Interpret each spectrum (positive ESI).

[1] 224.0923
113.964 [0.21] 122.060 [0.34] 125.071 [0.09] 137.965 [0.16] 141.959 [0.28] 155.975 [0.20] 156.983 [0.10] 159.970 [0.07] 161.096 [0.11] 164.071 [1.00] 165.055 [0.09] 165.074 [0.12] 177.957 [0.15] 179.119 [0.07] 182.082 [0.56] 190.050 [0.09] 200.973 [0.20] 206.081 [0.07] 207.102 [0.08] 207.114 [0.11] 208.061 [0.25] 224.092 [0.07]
Ion formula probably C11H14NO4+. This spectrum alone may not be enough to confirm it. Observed at 2.4 min.
Peaks:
  224.092 C11H14NO4+ (precursor)
  208.061 C10H10NO4+ loss of CH4
  206.081 C11H12NO3+ loss of H2O
  190.050 C10H8NO3+ loss of CH6O
  182.082 C9H12NO3+ loss of C2H2O
  165.055 C9H9O3+ loss of C2H5NO
  164.071 C9H10NO2+ loss of C2H4O2
  122.060 C7H8NO+

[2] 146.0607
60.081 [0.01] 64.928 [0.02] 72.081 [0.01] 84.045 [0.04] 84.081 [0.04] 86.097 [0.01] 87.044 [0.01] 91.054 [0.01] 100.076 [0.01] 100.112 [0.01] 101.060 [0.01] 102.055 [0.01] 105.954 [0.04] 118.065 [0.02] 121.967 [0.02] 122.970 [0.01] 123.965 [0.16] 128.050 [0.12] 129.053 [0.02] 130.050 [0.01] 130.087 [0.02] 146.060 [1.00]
The ion is C9H8NO+. Observed at 2.4 min.

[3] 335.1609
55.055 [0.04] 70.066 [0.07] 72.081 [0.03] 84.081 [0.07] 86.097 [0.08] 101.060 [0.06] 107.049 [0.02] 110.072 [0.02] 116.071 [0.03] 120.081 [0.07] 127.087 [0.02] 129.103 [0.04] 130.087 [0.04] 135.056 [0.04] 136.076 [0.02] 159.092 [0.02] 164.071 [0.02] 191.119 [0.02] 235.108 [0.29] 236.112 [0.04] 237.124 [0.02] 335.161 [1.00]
Ion formula probably C17H23N2O5+. Another ion of the same compound would help confirm this. Observed at 2.4 min.
Peaks:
  335.161 C17H23N2O5+ (precursor)
  237.124 C12H17N2O3+ loss of C5H6O2
  235.108 C12H15N2O3+
  191.119 C11H15N2O+
  164.071 C9H10NO2+
  159.092 C10H11N2+
  136.076 C8H10NO+
  135.056 C7H7N2O+
  130.087 C6H12NO2+
  129.103 C6H13N2O+
  127.087 C6H11N2O+
  120.081 C8H10N+
  116.071 C5H10NO2+
  107.049 C7H7O+
  101.060 C5H9O2+
  86.097 C5H12N+
  84.081 C5H10N+
  72.081 C4H10N+
  70.066 C4H8N+
  55.055 C4H7+

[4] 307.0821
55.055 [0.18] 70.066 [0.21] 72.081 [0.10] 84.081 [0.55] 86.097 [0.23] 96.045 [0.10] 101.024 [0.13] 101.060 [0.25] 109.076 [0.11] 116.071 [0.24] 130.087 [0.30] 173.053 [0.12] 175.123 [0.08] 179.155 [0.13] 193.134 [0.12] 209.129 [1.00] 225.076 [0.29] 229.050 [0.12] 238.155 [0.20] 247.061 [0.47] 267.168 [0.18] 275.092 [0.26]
Mass differences fit C2H4O2 to 247.061. By mass alone: 130.087 C6H12NO2+, 116.071 C5H10NO2+, 109.076 C6H9N2+, 101.060 C5H9O2+, 101.024 C4H5O3+, 96.045 C5H6NO+, 86.097 C5H12N+, 84.081 C5H10N+, 72.081 C4H10N+, 70.066 C4H8N+, 55.055 C4H7+. Commonly read as 86.097 (leucine or isoleucine immonium), 84.081 (lysine or pipecolate immonium), 70.066 (proline immonium), though other structures fit. Ranked ion formulas (unconfirmed): C12H17N2NaO4P+ (score 0.25, explains 87%). Observed at 2.3 min.

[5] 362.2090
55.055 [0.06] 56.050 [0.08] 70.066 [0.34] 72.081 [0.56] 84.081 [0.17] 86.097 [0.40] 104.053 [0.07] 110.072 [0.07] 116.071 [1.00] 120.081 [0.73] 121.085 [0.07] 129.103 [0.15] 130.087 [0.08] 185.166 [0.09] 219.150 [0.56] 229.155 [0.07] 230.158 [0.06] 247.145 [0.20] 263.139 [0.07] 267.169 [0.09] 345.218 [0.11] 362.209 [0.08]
Tentatively Val-Phe-Pro, CC(C)C(N)C(=O)NC(Cc1ccccc1)C(=O)N1CCCC1C(=O)O or a related isomer (C19H27N3O4, [M+H]+). Likely class: Carboxylic acids and derivatives. Observed at 2.5 min.
Peaks:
  362.209 C19H28N3O4+ (precursor)
  263.139 C14H19N2O3+ loss of C5H9NO
  247.145 C14H19N2O2+
  229.155 C11H21N2O3+
  219.150 C13H19N2O+
  185.166 C10H21N2O+
  130.087 C6H12NO2+
  129.103 C6H13N2O+
  120.081 C8H10N+
  116.071 C5H10NO2+
  110.072 C5H8N3+
  86.097 C5H12N+
  84.081 C5H10N+
  72.081 C4H10N+
  70.066 C4H8N+
  56.050 C3H6N+
  55.055 C4H7+
Structure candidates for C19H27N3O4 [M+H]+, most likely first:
  Val-Phe-Pro, CC(C)C(N)C(=O)NC(Cc1ccccc1)C(=O)N1CCCC1C(=O)O 0.43
  other 0.57

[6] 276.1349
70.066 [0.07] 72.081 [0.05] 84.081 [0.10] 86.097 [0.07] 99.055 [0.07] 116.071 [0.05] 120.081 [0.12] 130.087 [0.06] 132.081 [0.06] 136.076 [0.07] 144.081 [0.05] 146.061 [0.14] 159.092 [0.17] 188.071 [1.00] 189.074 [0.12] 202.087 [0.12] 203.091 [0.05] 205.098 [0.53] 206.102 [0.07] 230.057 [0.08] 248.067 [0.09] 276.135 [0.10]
[M+H]+ of C14H17N3O3; probably Alanyl-tryptophan, CC(N)C(=O)NC(Cc1c[nH]c2ccccc12)C(=O)O or a near isomer. Observed at 2.0 min.
Peaks:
  276.135 C14H18N3O3+ (precursor)
  205.098 C11H13N2O2+ loss of C3H5NO
  202.087 C12H12NO2+ loss of C2H6N2O
  188.071 C11H10NO2+ loss of C3H8N2O
  159.092 C10H11N2+
  146.061 C9H8NO+
  144.081 C10H10N+
  136.076 C8H10NO+
  132.081 C9H10N+
  130.087 C6H12NO2+
  120.081 C8H10N+
  116.071 C5H10NO2+
  99.055 C4H7N2O+
  86.097 C5H12N+
  84.081 C5H10N+
  72.081 C4H10N+
  70.066 C4H8N+
Structure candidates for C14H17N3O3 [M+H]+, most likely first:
  Alanyl-tryptophan, CC(N)C(=O)NC(Cc1c[nH]c2ccccc12)C(=O)O 0.70
  other 0.30

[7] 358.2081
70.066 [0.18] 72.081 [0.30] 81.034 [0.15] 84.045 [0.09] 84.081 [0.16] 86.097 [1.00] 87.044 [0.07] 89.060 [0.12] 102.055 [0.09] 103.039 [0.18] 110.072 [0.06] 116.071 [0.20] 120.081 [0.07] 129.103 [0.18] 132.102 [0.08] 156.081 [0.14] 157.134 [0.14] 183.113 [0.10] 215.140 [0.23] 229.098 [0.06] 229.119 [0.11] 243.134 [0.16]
By mass alone: 157.134 C8H17N2O+, 156.081 C11H10N+, 132.102 C6H14NO2+, 129.103 C6H13N2O+, 120.081 C8H10N+, 116.071 C5H10NO2+, 110.072 C5H8N3+, 103.039 C4H7O3+, 102.055 C4H8NO2+, 89.060 C4H9O2+, 87.044 C4H7O2+, 86.097 C5H12N+, 84.081 C5H10N+, 84.045 C4H6NO+, 81.034 C5H5O+, 72.081 C4H10N+, 70.066 C4H8N+. Commonly read as 86.097 (leucine or isoleucine immonium), 84.081 (lysine or pipecolate immonium), 70.066 (proline immonium), though other structures fit. Ranked ion formulas (unconfirmed): C15H28N5O5+ (score 0.28, explains 100%). Observed at 2.3 min.

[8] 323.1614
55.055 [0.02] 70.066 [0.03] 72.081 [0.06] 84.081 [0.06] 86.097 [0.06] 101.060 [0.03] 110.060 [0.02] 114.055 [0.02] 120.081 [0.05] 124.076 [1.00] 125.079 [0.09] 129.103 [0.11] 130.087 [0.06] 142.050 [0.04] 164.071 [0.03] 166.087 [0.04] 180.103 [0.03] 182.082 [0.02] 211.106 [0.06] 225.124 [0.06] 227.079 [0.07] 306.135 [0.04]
Ranked ion formulas (unconfirmed): C16H23N2O5+ (score 0.72, explains 90%). If right, neutral C16H22N2O5, [M+H]+. If C16H23N2O5+: fragments: 225.124 C11H17N2O3+, 166.087 C9H12NO2+, 130.087 C6H12NO2+, 129.103 C6H13N2O+, 124.076 C7H10NO+, 120.081 C8H10N+, 86.097 C5H12N+, 84.081 C5H10N+, 72.081 C4H10N+. Observed at 2.5 min.

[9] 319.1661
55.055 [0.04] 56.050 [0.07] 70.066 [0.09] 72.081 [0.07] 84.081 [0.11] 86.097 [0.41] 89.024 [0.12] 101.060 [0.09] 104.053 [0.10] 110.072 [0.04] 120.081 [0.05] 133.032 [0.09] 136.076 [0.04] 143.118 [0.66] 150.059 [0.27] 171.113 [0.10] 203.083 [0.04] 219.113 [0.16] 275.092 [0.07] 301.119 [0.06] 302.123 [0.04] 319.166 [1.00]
Ion formula probably C17H23N2O4+. This spectrum alone may not be enough to confirm it. Observed at 2.3 min.
Peaks:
  319.166 C17H23N2O4+ (precursor)
  219.113 C12H15N2O2+
  203.083 C11H11N2O2+
  171.113 C8H15N2O2+
  143.118 C7H15N2O+
  136.076 C8H10NO+
  120.081 C8H10N+
  101.060 C5H9O2+
  89.024 C3H5O3+
  86.097 C5H12N+
  84.081 C5H10N+
  72.081 C4H10N+
  70.066 C4H8N+
  56.050 C3H6N+
  55.055 C4H7+

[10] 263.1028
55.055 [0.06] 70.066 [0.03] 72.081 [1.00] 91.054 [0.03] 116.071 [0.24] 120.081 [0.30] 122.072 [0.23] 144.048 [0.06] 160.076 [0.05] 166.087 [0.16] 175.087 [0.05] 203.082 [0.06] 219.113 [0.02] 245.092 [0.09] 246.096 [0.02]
Likely formula C13H14N2O4 ([M+H]+, ion C13H15N2O4+). A better scan would help confirm this. Observed at 2.1 min.
Peaks:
  245.092 C13H13N2O3+ loss of H2O
  203.082 C11H11N2O2+ loss of C2H4O2
  175.087 C10H11N2O+ loss of C3H4O3
  166.087 C9H12NO2+ loss of C4H3NO2
  160.076 C10H10NO+
  120.081 C8H10N+
  116.071 C5H10NO2+
  72.081 C4H10N+
  55.055 C4H7+
Structure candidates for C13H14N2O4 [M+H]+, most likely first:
  CC(=O)N1C(C(=O)O)CC2(O)c3ccccc3NC12 0.25
  O=C(O)CC1NC(=O)C(Cc2ccccc2)NC1=O 0.04
  2-acetamido-3-(5-hydroxy-1H-indol-3-yl)propanoic acid, CC(=O)NC(Cc1c[nH]c2ccc(O)cc12)C(=O)O 0.04
  other 0.67

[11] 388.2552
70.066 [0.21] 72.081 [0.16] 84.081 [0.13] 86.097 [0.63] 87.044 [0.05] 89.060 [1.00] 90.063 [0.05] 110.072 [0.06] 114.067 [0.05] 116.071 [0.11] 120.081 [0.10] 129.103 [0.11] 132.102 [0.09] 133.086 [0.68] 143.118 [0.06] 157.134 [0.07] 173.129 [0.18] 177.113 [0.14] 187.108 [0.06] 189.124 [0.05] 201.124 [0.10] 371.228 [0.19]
The ion is C16H38NO9+. A better scan would help confirm this. Observed at 2.4 min.
Peaks:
  371.228 C16H35O9+ loss of NH3
  177.113 C8H17O4+
  133.086 C6H13O3+
  89.060 C4H9O2+
  87.044 C4H7O2+

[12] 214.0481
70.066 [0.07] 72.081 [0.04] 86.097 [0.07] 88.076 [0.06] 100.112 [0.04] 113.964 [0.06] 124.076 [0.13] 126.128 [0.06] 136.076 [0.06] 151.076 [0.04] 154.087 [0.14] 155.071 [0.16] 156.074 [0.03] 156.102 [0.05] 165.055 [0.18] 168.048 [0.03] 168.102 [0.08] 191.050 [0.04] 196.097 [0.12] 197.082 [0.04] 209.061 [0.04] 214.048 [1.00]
Ion formula probably C10H9NNaO3+. Another ion of the same compound would help confirm this. Observed at 2.5 min.

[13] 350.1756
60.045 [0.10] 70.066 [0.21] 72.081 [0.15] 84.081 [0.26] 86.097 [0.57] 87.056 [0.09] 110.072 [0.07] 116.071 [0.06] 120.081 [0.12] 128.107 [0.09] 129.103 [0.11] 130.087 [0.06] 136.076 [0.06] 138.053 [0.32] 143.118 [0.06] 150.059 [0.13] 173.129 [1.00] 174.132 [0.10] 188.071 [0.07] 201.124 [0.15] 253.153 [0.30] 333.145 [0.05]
Likely formula C14H27N3O5S ([M+H]+, ion C14H28N3O5S+). Likely class: Carboxylic acids and derivatives. Observed at 2.1 min.
Peaks:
  201.124 C9H17N2O3+
  188.071 C11H10NO2+
  173.129 C8H17N2O2+
  150.059 C5H12NO2S+
  143.118 C7H15N2O+
  136.076 C8H10NO+
  130.087 C6H12NO2+
  129.103 C6H13N2O+
  128.107 C7H14NO+
  120.081 C8H10N+
  116.071 C5H10NO2+
  110.072 C5H8N3+
  87.056 C3H7N2O+
  86.097 C5H12N+
  84.081 C5H10N+
  72.081 C4H10N+
  70.066 C4H8N+
  60.045 C2H6NO+
Structure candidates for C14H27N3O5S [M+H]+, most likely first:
  Ser-Ile-Met, CCC(C)C(NC(=O)C(N)CO)C(=O)NC(CCSC)C(=O)O 0.30
  Ser-Leu-Met, CSCCC(NC(=O)C(CC(C)C)NC(=O)C(N)CO)C(=O)O 0.16
  other 0.54

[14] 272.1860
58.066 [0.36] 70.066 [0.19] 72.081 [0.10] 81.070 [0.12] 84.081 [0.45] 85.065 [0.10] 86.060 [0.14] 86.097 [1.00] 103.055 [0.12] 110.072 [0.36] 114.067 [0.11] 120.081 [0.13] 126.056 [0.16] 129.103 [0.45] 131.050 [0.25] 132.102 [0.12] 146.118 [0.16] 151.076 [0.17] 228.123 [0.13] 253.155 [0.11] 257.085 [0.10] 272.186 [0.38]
Ion formula probably C14H26NO4+. This spectrum alone may not be enough to confirm it. Observed at 2.3 min.
Peaks:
  272.186 C14H26NO4+ (precursor)
  228.123 C11H18NO4+ loss of C3H8
  146.118 C7H16NO2+
  132.102 C6H14NO2+
  131.050 C9H7O+
  126.056 C6H8NO2+
  120.081 C8H10N+
  103.055 C8H7+
  86.097 C5H12N+
  86.060 C4H8NO+
  85.065 C5H9O+
  84.081 C5H10N+
  81.070 C6H9+
  72.081 C4H10N+
  70.066 C4H8N+
  58.066 C3H8N+
Structure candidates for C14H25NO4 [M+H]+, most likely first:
  CC1(C)CC(OC(=O)CCCC(=O)O)CC(C)(C)N1 0.18
  COC(=O)CCC(=O)OC1CC(C)(C)NC(C)(C)C1 0.12
  CC(CC(=O)OC1CC(C)(C)NC(C)(C)C1)C(=O)O 0.03
  other 0.67

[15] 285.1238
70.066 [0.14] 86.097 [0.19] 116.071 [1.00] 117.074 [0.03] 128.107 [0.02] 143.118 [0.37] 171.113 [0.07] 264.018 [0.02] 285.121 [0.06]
Tentatively Leu-met, CSCCC(NC(=O)C(N)CC(C)C)C(=O)O or a related isomer (C11H22N2O3S, [M+Na]+). Another ion of the same compound would help confirm this. Observed at 2.0 min.
Peaks:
  171.113 C8H15N2O2+
  143.118 C7H15N2O+
  116.071 C5H10NO2+
  86.097 C5H12N+
  70.066 C4H8N+

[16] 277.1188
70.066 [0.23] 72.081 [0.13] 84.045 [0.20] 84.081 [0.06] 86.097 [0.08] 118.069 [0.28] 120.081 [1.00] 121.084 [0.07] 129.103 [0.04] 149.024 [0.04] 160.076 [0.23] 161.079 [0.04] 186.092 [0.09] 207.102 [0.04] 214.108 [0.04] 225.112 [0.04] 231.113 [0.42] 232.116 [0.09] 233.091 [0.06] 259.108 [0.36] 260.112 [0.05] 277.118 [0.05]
Tentatively 3-(5-benzyl-3,6-dioxopiperazin-2-yl)propanoic acid, O=C(O)CCC1NC(=O)C(Cc2ccccc2)NC1=O or a related isomer (C14H16N2O4, [M+H]+). Likely class: Carboxylic acids and derivatives. Observed at 2.2 min.
Peaks:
  277.118 C14H17N2O4+ (precursor)
  259.108 C14H15N2O3+ loss of H2O
  231.113 C13H15N2O2+ loss of CH2O2
  207.102 C12H15O3+ loss of C2H2N2O
  186.092 C12H12NO+ loss of C2H5NO3
  160.076 C10H10NO+
  129.103 C6H13N2O+
  120.081 C8H10N+
  86.097 C5H12N+
  84.081 C5H10N+
  84.045 C4H6NO+
  72.081 C4H10N+
  70.066 C4H8N+
Structure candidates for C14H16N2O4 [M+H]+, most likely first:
  3-(5-benzyl-3,6-dioxopiperazin-2-yl)propanoic acid, O=C(O)CCC1NC(=O)C(Cc2ccccc2)NC1=O 0.64
  other 0.36

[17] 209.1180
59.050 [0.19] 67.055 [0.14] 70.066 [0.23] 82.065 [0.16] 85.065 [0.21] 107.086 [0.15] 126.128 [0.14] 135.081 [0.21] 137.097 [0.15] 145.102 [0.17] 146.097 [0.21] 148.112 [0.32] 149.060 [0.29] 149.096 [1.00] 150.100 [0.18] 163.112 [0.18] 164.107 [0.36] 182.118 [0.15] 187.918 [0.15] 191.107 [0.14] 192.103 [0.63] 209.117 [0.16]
Mass differences fit H2O to 191.107, CH2O2 to 163.112, C2H4O2 to 149.096, CH2O2 + H2O to 145.102. By mass alone: 164.107 C10H14NO+, 163.112 C11H15O+, 149.096 C10H13O+, 148.112 C10H14N+, 146.097 C10H12N+, 145.102 C11H13+, 137.097 C9H13O+, 135.081 C9H11O+, 107.086 C8H11+, 85.065 C5H9O+, 70.066 C4H8N+, 67.055 C5H7+, 59.050 C3H7O+. Commonly read as 70.066 (proline immonium), though other structures fit. Observed at 2.2 min.

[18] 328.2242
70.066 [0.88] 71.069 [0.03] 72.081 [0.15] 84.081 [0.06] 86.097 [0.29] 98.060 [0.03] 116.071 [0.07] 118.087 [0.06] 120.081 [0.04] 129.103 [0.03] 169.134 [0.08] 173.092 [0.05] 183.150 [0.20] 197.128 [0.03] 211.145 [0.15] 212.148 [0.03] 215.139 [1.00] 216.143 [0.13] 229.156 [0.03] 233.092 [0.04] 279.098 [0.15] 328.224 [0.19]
Tentatively CCC(C)C(NC(=O)C1CCCN1C(=O)C(N)C(C)C)C(=O)O or a related isomer (C16H29N3O4, [M+H]+). Observed at 2.3 min.
Peaks:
  328.224 C16H30N3O4+ (precursor)
  215.139 C10H19N2O3+
  211.145 C11H19N2O2+
  183.150 C10H19N2O+
  173.092 C7H13N2O3+
  169.134 C9H17N2O+
  118.087 C5H12NO2+
  116.071 C5H10NO2+
  86.097 C5H12N+
  84.081 C5H10N+
  72.081 C4H10N+
  70.066 C4H8N+
Structure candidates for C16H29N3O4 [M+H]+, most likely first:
  Ile-Pro-Val, CCC(C)C(N)C(=O)N1CCCC1C(=O)NC(C(=O)O)C(C)C 0.28
  Leu-Pro-Val, CC(C)CC(N)C(=O)N1CCCC1C(=O)NC(C(=O)O)C(C)C 0.10
  CCC(C)C(NC(=O)C1CCCN1C(=O)C(N)C(C)C)C(=O)O 0.03
  other 0.59

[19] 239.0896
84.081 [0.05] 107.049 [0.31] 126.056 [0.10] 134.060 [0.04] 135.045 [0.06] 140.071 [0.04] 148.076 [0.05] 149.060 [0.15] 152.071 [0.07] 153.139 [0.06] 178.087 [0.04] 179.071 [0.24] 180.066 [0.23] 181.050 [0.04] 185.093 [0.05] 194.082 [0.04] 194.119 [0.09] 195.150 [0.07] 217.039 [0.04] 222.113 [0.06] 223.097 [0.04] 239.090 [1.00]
By mass alone: 84.081 C5H10N+. Commonly read as 84.081 (lysine or pipecolate immonium), though other structures fit. Observed at 2.4 min.

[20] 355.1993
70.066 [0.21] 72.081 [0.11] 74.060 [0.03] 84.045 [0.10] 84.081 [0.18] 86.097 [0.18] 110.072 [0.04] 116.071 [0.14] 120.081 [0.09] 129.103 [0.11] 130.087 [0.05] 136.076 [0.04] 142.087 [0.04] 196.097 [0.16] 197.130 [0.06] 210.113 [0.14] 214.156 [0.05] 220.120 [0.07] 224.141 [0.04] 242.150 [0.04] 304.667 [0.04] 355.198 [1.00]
Ion formula probably C16H27N4O5+. Observed at 2.0 min.
Peaks:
  355.198 C16H27N4O5+ (precursor)
  242.150 C11H20N3O3+
  224.141 C11H18N3O2+
  214.156 C10H20N3O2+
  210.113 C11H16NO3+
  197.130 C10H17N2O2+
  196.097 C10H14NO3+
  142.087 C7H12NO2+
  136.076 C8H10NO+
  130.087 C6H12NO2+
  129.103 C6H13N2O+
  120.081 C8H10N+
  116.071 C5H10NO2+
  110.072 C5H8N3+
  86.097 C5H12N+
  84.081 C5H10N+
  84.045 C4H6NO+
  74.060 C3H8NO+
  72.081 C4H10N+
  70.066 C4H8N+

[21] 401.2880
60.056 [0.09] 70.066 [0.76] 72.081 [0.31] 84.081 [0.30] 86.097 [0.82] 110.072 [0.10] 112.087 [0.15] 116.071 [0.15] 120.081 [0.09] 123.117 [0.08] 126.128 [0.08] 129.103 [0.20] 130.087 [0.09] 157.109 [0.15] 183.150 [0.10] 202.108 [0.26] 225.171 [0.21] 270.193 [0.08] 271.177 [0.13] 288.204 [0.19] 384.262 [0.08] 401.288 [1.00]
[M+H]+ of C18H36N6O4; probably isoleucylleucylarginine, CCC(C)C(N)C(=O)NC(CC(C)C)C(=O)NC(CCCN=C(N)N)C(=O)O or a near isomer. Likely class: Polypeptides. Observed at 2.1 min.
Peaks:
  401.288 C18H37N6O4+ (precursor)
  384.262 C18H34N5O4+ loss of NH3
  288.204 C12H26N5O3+
  271.177 C12H23N4O3+
  270.193 C12H24N5O2+
  225.171 C11H21N4O+
  202.108 C9H16NO4+
  183.150 C10H19N2O+
  157.109 C6H13N4O+
  130.087 C6H12NO2+
  129.103 C6H13N2O+
  126.128 C8H16N+
  123.117 C9H15+
  120.081 C8H10N+
  116.071 C5H10NO2+
  112.087 C5H10N3+
  110.072 C5H8N3+
  86.097 C5H12N+
  84.081 C5H10N+
  72.081 C4H10N+
  70.066 C4H8N+

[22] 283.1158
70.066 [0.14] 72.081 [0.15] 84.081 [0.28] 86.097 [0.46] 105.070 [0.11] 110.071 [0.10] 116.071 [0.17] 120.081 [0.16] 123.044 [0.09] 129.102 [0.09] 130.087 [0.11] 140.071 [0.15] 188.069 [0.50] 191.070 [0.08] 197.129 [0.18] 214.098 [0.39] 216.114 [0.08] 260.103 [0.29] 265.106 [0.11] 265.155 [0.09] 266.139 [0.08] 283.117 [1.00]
Mass differences fit H2O to 265.106. By mass alone: 140.071 C7H10NO2+, 130.087 C6H12NO2+, 129.102 C6H13N2O+, 120.081 C8H10N+, 116.071 C5H10NO2+, 110.071 C5H8N3+, 105.070 C8H9+, 86.097 C5H12N+, 84.081 C5H10N+, 72.081 C4H10N+, 70.066 C4H8N+. Commonly read as 120.081 (phenylalanine immonium), 110.071 (histidine immonium), 86.097 (leucine or isoleucine immonium), though other structures fit. Observed at 2.2 min.

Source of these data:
Instrument: maXis II
Study design: A demonstration dataset of food samples (meats, citrus, legumes, lettuces) plus NIST reference samples, analysed by LC-MS for foodomics. The runs cover different foods and no treatment design.
Run type: standard
Dataset: Foodomics - Workshop Dataset
MassIVE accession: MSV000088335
